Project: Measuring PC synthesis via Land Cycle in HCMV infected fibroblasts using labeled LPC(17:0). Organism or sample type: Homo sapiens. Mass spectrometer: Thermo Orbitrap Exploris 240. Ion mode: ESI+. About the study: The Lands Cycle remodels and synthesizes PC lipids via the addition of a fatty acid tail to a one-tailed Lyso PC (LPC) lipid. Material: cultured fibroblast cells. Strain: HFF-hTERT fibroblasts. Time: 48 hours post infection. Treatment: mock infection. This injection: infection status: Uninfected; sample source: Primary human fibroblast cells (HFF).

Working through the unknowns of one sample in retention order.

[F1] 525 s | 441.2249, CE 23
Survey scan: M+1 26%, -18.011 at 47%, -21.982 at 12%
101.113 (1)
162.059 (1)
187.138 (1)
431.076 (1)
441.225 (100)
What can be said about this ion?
Ion formula probably C24H34NaO6+. This ion alone may not settle the call.

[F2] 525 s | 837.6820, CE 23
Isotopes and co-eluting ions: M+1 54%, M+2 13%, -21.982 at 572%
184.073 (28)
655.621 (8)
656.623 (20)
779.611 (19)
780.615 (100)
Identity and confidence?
Composition C47H95N2NaO6P+; not identified further. This ion alone may not settle the call.

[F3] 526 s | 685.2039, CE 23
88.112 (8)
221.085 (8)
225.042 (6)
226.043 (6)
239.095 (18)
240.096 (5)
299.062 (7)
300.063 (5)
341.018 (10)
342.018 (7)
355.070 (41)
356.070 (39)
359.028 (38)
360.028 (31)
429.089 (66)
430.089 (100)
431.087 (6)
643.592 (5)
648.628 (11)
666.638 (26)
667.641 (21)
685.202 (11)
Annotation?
Reads as siloxane background ion. The spectrum may be mixed.

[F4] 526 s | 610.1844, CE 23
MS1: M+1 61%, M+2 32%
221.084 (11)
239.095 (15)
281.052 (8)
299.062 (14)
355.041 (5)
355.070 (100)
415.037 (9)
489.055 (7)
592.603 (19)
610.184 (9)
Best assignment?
Reads as siloxane background ion.

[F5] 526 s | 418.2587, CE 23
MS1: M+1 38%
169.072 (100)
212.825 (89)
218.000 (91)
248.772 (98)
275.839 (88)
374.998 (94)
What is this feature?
Ion formula probably C24H36NO5+. This ion alone may not settle the call. Much of the strong signal is not assigned to this ion.

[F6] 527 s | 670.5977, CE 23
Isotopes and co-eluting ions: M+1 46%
102.128 (100)
118.913 (11)
158.007 (11)
225.078 (12)
245.997 (13)
312.004 (11)
318.131 (12)
321.973 (13)
324.240 (12)
331.660 (12)
481.425 (13) C30H57O4+
Annotation?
Composition C40H80NO6+; not identified further. This scan alone may not settle the call.

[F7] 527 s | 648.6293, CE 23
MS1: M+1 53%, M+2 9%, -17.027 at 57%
284.295 (6) C18H38NO+
612.606 (5) C42H78NO+
630.618 (100) C42H80NO2+
648.627 (16) precursor
Identity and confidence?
Likely the lipid Cer 42:2;O2 (C42H81NO3, [M+H]+).

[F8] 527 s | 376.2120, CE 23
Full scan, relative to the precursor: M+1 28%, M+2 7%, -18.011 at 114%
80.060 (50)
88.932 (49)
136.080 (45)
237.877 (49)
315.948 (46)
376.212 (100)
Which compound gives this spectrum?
Ion formula probably C21H30NO5+. This ion alone may not settle the call. Much of the strong signal is not assigned to this ion.
